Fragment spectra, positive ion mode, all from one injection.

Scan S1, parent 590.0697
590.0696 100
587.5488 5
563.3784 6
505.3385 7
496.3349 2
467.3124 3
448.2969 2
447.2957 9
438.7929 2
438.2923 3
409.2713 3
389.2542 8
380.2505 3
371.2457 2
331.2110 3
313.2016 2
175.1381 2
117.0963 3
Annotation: Reads as inorganic or metal-containing ion. A better scan would help confirm this. Confidence 0.78. It comes off at 10.1 min.

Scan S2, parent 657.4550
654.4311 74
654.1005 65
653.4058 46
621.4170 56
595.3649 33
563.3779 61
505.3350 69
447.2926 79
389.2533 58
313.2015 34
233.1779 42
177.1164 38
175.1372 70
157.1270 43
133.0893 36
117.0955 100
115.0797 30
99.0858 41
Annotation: Tentative composition C34H66NaO10+. This spectrum alone may not be enough to confirm it. It comes off at 9.6 min.

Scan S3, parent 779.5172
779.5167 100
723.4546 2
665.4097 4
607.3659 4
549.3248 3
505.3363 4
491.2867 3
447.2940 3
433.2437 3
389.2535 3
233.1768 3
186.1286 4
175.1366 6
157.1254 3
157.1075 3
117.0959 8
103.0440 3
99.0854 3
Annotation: Neutral losses: C4H8 to 723.4546. No confident formula. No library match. It comes off at 8.9 min.

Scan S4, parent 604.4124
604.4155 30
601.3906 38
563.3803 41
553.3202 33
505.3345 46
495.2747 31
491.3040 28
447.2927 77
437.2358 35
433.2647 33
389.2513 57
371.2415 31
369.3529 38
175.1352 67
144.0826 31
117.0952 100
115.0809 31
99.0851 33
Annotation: No confident formula. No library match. It comes off at 8.7 min.

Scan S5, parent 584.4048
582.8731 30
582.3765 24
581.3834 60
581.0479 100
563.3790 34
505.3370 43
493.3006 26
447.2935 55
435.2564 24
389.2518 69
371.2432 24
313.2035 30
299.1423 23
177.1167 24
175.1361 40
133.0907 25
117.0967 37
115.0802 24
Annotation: Tentative composition C28H58NO11+. This spectrum alone may not be enough to confirm it. Much of the strong signal is not assigned to this ion. It comes off at 9.1 min.

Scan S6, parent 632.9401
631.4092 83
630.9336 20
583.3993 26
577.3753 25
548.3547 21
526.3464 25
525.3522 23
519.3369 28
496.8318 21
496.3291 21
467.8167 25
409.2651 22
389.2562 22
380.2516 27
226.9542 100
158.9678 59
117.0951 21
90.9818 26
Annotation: Reads as inorganic or metal-containing ion. Confidence 0.80. It comes off at 11.9 min.

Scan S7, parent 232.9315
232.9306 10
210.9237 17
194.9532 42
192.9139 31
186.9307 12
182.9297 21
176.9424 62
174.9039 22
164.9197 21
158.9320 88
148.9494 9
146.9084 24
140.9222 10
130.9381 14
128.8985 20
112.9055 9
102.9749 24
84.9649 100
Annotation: Reads as inorganic or metal-containing ion. Confidence 0.80. It comes off at 12.5 min.

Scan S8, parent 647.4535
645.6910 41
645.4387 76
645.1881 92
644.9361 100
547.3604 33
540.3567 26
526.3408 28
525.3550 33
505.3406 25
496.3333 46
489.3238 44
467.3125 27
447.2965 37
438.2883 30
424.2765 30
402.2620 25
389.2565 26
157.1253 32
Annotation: No confident formula. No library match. It comes off at 12.1 min.

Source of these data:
Organism or sample type: Mus musculus
Mass spectrometer: impact
Sample metadata: health: healthy; treatment: uninfected control; material: feces; infection phase: post; time: day 90 post-infection; method: LC-MS C18 positive ESI, maXis Impact; extract: 50% methanol; latitude and longitude as deposited: 32.84 N, 117.26 W
Keywords: Chagas, fecal, Trypanosoma cruzi
